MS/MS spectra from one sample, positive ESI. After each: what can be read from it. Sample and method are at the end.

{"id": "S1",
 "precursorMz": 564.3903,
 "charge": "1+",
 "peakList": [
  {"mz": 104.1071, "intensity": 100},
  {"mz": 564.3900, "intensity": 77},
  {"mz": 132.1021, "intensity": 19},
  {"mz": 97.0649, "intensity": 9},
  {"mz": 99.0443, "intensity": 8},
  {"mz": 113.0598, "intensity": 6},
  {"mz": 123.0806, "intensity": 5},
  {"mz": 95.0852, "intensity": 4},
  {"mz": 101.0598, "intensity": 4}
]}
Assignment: Candidate ion formulas, none certain: C32H54NO7+, score 0.80. Under C32H54NO7+: fragments: 132.1021 C6H14NO2+, 113.0598 C6H9O2+, 104.1071 C5H14NO+, 101.0598 C5H9O2+, 99.0443 C5H7O2+, 97.0649 C6H9O+, 95.0852 C7H11+. tR 10.2 min.

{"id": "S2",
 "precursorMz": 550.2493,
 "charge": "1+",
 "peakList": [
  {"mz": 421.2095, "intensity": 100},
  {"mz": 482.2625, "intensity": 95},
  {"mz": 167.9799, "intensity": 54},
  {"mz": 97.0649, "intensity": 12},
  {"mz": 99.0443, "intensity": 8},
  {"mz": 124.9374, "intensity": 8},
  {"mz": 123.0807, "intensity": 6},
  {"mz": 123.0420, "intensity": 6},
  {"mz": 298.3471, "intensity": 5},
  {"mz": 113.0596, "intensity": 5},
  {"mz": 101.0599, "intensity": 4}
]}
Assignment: By mass alone: 99.0443 C5H7O2+, 97.0649 C6H9O+. tR 10.4 min.

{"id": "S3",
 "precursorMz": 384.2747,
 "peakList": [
  {"mz": 283.2635, "intensity": 100, "ann": "C18H35O2+ (loss of C3H3NO3)"},
  {"mz": 123.0807, "intensity": 13},
  {"mz": 123.0416, "intensity": 11},
  {"mz": 137.0581, "intensity": 8},
  {"mz": 97.0648, "intensity": 7, "ann": "C6H9O+"},
  {"mz": 277.1804, "intensity": 7},
  {"mz": 109.1015, "intensity": 6, "ann": "C8H13+"},
  {"mz": 95.0855, "intensity": 6, "ann": "C7H11+"},
  {"mz": 121.0626, "intensity": 6},
  {"mz": 331.2636, "intensity": 5}
]}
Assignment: Ion formula probably C21H38NO5+. tR 10.6 min.

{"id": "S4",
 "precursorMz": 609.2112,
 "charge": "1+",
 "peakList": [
  {"mz": 609.2115, "intensity": 100, "ann": "C35H30N4NaO5+ (precursor)"},
  {"mz": 533.1973, "intensity": 17},
  {"mz": 123.0418, "intensity": 17},
  {"mz": 537.2239, "intensity": 6},
  {"mz": 181.0840, "intensity": 5, "ann": "C8H14NaO3+"},
  {"mz": 237.1098, "intensity": 5, "ann": "C11H18NaO4+"},
  {"mz": 197.0789, "intensity": 5},
  {"mz": 137.0575, "intensity": 5, "ann": "C6H10NaO2+"},
  {"mz": 97.0650, "intensity": 3, "ann": "C6H9O+"},
  {"mz": 193.0833, "intensity": 3, "ann": "C9H14NaO3+"},
  {"mz": 505.2026, "intensity": 3},
  {"mz": 357.7061, "intensity": 3},
  {"mz": 125.8532, "intensity": 2},
  {"mz": 207.9198, "intensity": 2},
  {"mz": 148.8885, "intensity": 2}
]}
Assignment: Ion formula probably C35H30N4NaO5+. This ion alone may not settle the call. tR 11.4 min.

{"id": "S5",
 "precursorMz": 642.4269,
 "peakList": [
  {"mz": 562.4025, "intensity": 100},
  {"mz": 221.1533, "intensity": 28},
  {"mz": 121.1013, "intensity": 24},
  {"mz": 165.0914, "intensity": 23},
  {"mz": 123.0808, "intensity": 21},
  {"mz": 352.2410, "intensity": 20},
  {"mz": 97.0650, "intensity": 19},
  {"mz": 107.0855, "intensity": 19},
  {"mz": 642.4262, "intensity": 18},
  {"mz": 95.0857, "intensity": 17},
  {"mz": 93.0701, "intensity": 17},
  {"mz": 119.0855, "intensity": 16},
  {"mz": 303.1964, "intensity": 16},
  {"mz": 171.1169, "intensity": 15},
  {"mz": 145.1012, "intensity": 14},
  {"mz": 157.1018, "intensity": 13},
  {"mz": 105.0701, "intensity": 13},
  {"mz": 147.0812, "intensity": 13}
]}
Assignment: By mass alone: 171.1169 C13H15+, 165.0914 C10H13O2+, 157.1018 C12H13+, 145.1012 C11H13+, 121.1013 C9H13+, 119.0855 C9H11+, 107.0855 C8H11+, 105.0701 C8H9+, 97.0650 C6H9O+, 95.0857 C7H11+, 93.0701 C7H9+. Candidate ion formulas, none certain: C40H56N3O4+, score 0.22. tR 11.4 min.

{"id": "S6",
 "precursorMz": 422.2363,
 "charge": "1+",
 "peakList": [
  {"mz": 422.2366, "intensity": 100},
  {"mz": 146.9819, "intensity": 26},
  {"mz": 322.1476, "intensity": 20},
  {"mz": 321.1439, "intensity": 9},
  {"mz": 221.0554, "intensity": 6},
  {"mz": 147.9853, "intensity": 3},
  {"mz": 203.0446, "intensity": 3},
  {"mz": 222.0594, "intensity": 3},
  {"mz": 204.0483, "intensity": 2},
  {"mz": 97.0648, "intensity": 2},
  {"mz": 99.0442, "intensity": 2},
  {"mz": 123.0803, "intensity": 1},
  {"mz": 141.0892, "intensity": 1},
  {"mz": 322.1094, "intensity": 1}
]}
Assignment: Tentatively Tri(butoxyethyl)phosphate, CCCCOCCOP(=O)(OCCOCCCC)OCCOCCCC (C18H39O7P, [M+Na]+). Likely class: Organic phosphoric acids and derivatives. The selected precursor is its M+1 isotope peak. tR 10.4 min.

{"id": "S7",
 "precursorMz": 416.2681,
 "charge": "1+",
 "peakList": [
  {"mz": 89.0599, "intensity": 100, "ann": "C4H9O2+"},
  {"mz": 319.2847, "intensity": 92, "ann": "C18H39O4+ (loss of H3NO3S)"},
  {"mz": 151.0967, "intensity": 91, "ann": "C6H15O4+"},
  {"mz": 133.0860, "intensity": 36, "ann": "C6H13O3+"},
  {"mz": 85.1014, "intensity": 13, "ann": "C6H13+"},
  {"mz": 132.1021, "intensity": 7},
  {"mz": 107.0703, "intensity": 6, "ann": "C4H11O3+"},
  {"mz": 109.1015, "intensity": 5, "ann": "C8H13+"},
  {"mz": 95.0857, "intensity": 5, "ann": "C7H11+"},
  {"mz": 311.2943, "intensity": 5},
  {"mz": 97.0650, "intensity": 4, "ann": "C6H9O+"},
  {"mz": 123.0805, "intensity": 4},
  {"mz": 283.2636, "intensity": 4}
]}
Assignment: [M+NH4]+ of C18H38O7S; a weak lead is 2-[2-(2-dodecoxyethoxy)ethoxy]ethyl hydrogen sulfate, CCCCCCCCCCCCOCCOCCOCCOS(=O)(=O)O or something close to it. Likely class: Organic sulfuric acids and derivatives. tR 11.3 min.
Possible structures for C18H38O7S [M+NH4]+ (probability): 2-[2-(2-dodecoxyethoxy)ethoxy]ethyl hydrogen sulfate, CCCCCCCCCCCCOCCOCCOCCOS(=O)(=O)O (69%) | none of these (31%)

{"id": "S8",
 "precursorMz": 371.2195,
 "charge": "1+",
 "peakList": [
  {"mz": 371.2191, "intensity": 100, "ann": "C21H32NaO4+ (precursor)"},
  {"mz": 123.0417, "intensity": 83},
  {"mz": 137.0575, "intensity": 37, "ann": "C6H10NaO2+"},
  {"mz": 209.0781, "intensity": 34, "ann": "C9H14NaO4+ (loss of C12H18)"},
  {"mz": 223.0940, "intensity": 34, "ann": "C10H16NaO4+ (loss of C11H16)"},
  {"mz": 109.1012, "intensity": 28, "ann": "C8H13+"},
  {"mz": 95.0856, "intensity": 27, "ann": "C7H11+"},
  {"mz": 181.0838, "intensity": 26, "ann": "C8H14NaO3+ (loss of C13H18O)"},
  {"mz": 121.1013, "intensity": 25, "ann": "C9H13+"},
  {"mz": 255.1212, "intensity": 24},
  {"mz": 123.0805, "intensity": 23},
  {"mz": 97.0646, "intensity": 21, "ann": "C6H9O+"},
  {"mz": 149.0239, "intensity": 20, "ann": "C8H5O3+"},
  {"mz": 268.2650, "intensity": 18},
  {"mz": 283.1161, "intensity": 18},
  {"mz": 197.0779, "intensity": 17, "ann": "C8H14NaO4+ (loss of C13H18)"},
  {"mz": 81.0701, "intensity": 16, "ann": "C6H9+"},
  {"mz": 211.0952, "intensity": 16, "ann": "C9H16NaO4+ (loss of C12H16)"}
]}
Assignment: Likely formula C21H32O4 ([M+Na]+, ion C21H32NaO4+). tR 10.4 min.

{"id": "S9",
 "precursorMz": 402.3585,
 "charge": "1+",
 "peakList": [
  {"mz": 283.2636, "intensity": 100, "ann": "C18H35O2+ (loss of C5H13NO2)"},
  {"mz": 402.3579, "intensity": 26, "ann": "C23H48NO4+ (precursor)"},
  {"mz": 361.1530, "intensity": 13}
]}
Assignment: [M]+ of C23H48NO4; a weak lead is 2-hexadecanoyloxyethyl-bis(2-hydroxyethyl)-methylazanium, CCCCCCCCCCCCCCCC(=O)OCC[N+](C)(CCO)CCO or something close to it. tR 10.5 min.
Possible structures (probability): 2-hexadecanoyloxyethyl-bis(2-hydroxyethyl)-methylazanium, CCCCCCCCCCCCCCCC(=O)OCC[N+](C)(CCO)CCO as [M]+ (68%) | 2-[2-[2-(methylamino)ethoxy]ethoxy]ethyl hexadecanoate, CCCCCCCCCCCCCCCC(=O)OCCOCCOCCNC as [M+H]+ (5%) | none of these (27%)

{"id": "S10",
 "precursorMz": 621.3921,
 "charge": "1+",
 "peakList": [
  {"mz": 621.3912, "intensity": 100, "ann": "C40H54NaO4+ (precursor)"},
  {"mz": 563.3496, "intensity": 36, "ann": "C37H48NaO3+ (loss of C3H6O)"},
  {"mz": 471.2871, "intensity": 6, "ann": "C30H40NaO3+ (loss of C10H14O)"},
  {"mz": 529.3306, "intensity": 6},
  {"mz": 561.2495, "intensity": 5},
  {"mz": 515.3154, "intensity": 4},
  {"mz": 603.3799, "intensity": 3, "ann": "C40H52NaO3+ (loss of H2O)"},
  {"mz": 123.0417, "intensity": 3},
  {"mz": 457.2716, "intensity": 3, "ann": "C29H38NaO3+ (loss of C11H16O)"},
  {"mz": 533.2575, "intensity": 2},
  {"mz": 193.0830, "intensity": 2, "ann": "C9H14NaO3+"},
  {"mz": 365.2086, "intensity": 2, "ann": "C22H30NaO3+"}
]}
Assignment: Ion formula probably C40H54NaO4+. This ion alone may not settle the call. tR 11.3 min.

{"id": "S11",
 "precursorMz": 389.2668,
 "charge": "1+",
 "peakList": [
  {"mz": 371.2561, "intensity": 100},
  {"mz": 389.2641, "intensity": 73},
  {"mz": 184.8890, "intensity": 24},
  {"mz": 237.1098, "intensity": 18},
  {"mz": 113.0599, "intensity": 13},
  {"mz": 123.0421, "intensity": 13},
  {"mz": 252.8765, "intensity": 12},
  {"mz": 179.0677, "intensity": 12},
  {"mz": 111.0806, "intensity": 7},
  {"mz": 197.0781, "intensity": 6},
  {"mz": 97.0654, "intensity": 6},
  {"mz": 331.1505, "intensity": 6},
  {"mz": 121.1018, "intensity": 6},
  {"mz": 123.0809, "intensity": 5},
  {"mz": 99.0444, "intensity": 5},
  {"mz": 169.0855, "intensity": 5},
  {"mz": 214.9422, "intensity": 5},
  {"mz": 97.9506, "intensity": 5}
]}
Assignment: Precursor loses H2O to 371.2561. Candidate ion formulas, none certain: C22H38NaO4+, score 0.86. The first would be C22H38O4 as [M+Na]+. Under C22H38NaO4+: fragments: 371.2561 C22H36NaO3+, 237.1098 C11H18NaO4+, 197.0781 C8H14NaO4+, 179.0677 C8H12NaO3+, 169.0855 C9H13O3+, 121.1018 C9H13+, 113.0599 C6H9O2+, 111.0806 C7H11O+, 99.0444 C5H7O2+, 97.0654 C6H9O+. tR 10.7 min.

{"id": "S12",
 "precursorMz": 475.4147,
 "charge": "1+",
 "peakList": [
  {"mz": 123.0417, "intensity": 100},
  {"mz": 95.0856, "intensity": 86, "ann": "C7H11+"},
  {"mz": 81.0702, "intensity": 81, "ann": "C6H9+"},
  {"mz": 109.1013, "intensity": 69, "ann": "C8H13+"},
  {"mz": 137.1325, "intensity": 52, "ann": "C10H17+"},
  {"mz": 137.0577, "intensity": 50},
  {"mz": 121.1013, "intensity": 49, "ann": "C9H13+"},
  {"mz": 197.0788, "intensity": 45},
  {"mz": 107.0859, "intensity": 33, "ann": "C8H11+"},
  {"mz": 93.0702, "intensity": 33, "ann": "C7H9+"},
  {"mz": 123.1169, "intensity": 30, "ann": "C9H15+"},
  {"mz": 163.1478, "intensity": 28, "ann": "C12H19+"},
  {"mz": 135.1171, "intensity": 27, "ann": "C10H15+"},
  {"mz": 331.2627, "intensity": 22, "ann": "C22H35O2+ (loss of C9H20O)"},
  {"mz": 149.1325, "intensity": 20, "ann": "C11H17+"},
  {"mz": 83.0858, "intensity": 18, "ann": "C6H11+"},
  {"mz": 271.1153, "intensity": 17},
  {"mz": 181.0836, "intensity": 17}
]}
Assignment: Ion formula C31H55O3+; adduct and structure open. tR 12.9 min.

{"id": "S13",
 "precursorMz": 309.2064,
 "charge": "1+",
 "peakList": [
  {"mz": 137.0598, "intensity": 100, "ann": "C8H9O2+ (loss of C10H20O2)"},
  {"mz": 277.1801, "intensity": 51, "ann": "C17H25O3+ (loss of CH4O)"},
  {"mz": 295.1907, "intensity": 24, "ann": "C17H27O4+ (loss of CH2)"},
  {"mz": 249.1851, "intensity": 14, "ann": "C16H25O2+ (loss of C2H4O2)"},
  {"mz": 111.0441, "intensity": 14, "ann": "C6H7O2+ (loss of C12H22O2)"},
  {"mz": 231.1747, "intensity": 14, "ann": "C16H23O+ (loss of C2H6O3)"},
  {"mz": 203.1796, "intensity": 9, "ann": "C15H23+ (loss of C3H6O4)"},
  {"mz": 81.0701, "intensity": 7, "ann": "C6H9+"},
  {"mz": 161.0963, "intensity": 6, "ann": "C11H13O+ (loss of C7H16O3)"},
  {"mz": 147.1169, "intensity": 6, "ann": "C11H15+ (loss of C7H14O4)"},
  {"mz": 175.1119, "intensity": 5, "ann": "C12H15O+ (loss of C6H14O3)"},
  {"mz": 135.1169, "intensity": 4, "ann": "C10H15+ (loss of C8H14O4)"}
]}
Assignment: Likely formula C18H28O4 ([M+H]+, ion C18H29O4+). tR 10.6 min.

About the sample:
Species named by the depositors: Coral
Instrument: Q Exactive
Material: whole coral
Dataset: Coral Organelles
